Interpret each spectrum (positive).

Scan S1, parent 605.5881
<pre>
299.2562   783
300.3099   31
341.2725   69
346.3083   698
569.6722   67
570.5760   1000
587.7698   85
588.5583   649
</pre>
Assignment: Likely inorganic or metal-containing ion. This scan alone may not settle the call. Confidence 0.78. Retention time: 22.8 min.

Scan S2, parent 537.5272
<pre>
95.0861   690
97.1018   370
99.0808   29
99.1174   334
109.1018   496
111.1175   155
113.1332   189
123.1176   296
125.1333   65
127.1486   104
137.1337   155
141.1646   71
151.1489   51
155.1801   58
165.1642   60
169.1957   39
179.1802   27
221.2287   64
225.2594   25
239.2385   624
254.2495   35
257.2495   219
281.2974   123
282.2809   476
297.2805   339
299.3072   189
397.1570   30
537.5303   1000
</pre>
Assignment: Formula candidates: C35H69O3+, score 0.73. The first would be C35H68O3 as [M+H]+. Assuming C35H69O3+: peaks explained: 297.2805 C19H37O2+, 257.2495 C16H33O2+, 239.2385 C16H31O+, 221.2287 C16H29+, 169.1957 C12H25+, 165.1642 C12H21+, 155.1801 C11H23+, 151.1489 C11H19+, 141.1646 C10H21+, 137.1337 C10H17+, 127.1486 C9H19+, 125.1333 C9H17+, 123.1176 C9H15+, 113.1332 C8H17+, 111.1175 C8H15+, 109.1018 C8H13+, 99.1174 C7H15+, 99.0808 C6H11O+, 97.1018 C7H13+, 95.0861 C7H11+. Retention time: 22.7 min.

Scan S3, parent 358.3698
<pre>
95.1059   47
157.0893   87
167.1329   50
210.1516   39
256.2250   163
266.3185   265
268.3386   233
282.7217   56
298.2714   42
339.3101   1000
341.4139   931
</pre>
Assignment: Ion formula probably C22H48NO2+. Retention time: 22.7 min.

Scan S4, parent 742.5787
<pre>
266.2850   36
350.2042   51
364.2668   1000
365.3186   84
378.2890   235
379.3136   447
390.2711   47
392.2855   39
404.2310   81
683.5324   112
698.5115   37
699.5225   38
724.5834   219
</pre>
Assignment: A weak lead: PE 37:1, C42H82NO8P, [M+H-H2O]+. This scan alone may not settle the call. Confidence 0.67. Retention time: 22.8 min.
Peak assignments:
- 364.2668 C25H34NO+

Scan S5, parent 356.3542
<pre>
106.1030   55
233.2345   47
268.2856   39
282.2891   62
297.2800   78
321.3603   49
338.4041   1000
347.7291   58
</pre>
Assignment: Ion formula C22H46NO2+; adduct and structure open. Some main peaks are unassigned, so the spectrum may be mixed. Retention time: 22.8 min.

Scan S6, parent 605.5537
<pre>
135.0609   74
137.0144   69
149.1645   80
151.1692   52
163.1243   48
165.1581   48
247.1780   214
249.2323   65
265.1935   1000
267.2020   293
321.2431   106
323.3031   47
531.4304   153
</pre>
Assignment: Ion formula C39H73O4+; adduct and structure open. This scan alone may not settle the call. Retention time: 22.6 min.

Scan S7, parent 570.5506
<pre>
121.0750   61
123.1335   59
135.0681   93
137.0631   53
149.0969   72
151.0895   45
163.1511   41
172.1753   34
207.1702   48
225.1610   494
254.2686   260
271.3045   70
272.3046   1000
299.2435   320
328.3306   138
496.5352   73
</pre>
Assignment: Ion formula probably C35H72NO4+. This scan alone may not settle the call. Some main peaks are unassigned, so the spectrum may be mixed. Retention time: 22.8 min.

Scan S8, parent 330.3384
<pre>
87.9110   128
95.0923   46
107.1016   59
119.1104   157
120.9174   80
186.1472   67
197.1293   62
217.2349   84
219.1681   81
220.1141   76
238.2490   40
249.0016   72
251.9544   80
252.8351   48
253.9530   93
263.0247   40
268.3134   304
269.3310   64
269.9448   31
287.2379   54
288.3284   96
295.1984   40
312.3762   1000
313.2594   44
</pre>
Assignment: Ion formula probably C20H44NO2+. Some main peaks are unassigned, so the spectrum may be mixed. Retention time: 22.7 min.

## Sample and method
Organism: Homo sapiens
Instrument: LTQ Orbitrap Velos
Study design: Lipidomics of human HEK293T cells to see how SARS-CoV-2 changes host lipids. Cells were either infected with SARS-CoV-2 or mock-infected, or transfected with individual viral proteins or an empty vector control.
Sample metadata: treatment: viral protein NSP4 plasmid; time: 48 h; strain: HEK293T; material: cells
Project: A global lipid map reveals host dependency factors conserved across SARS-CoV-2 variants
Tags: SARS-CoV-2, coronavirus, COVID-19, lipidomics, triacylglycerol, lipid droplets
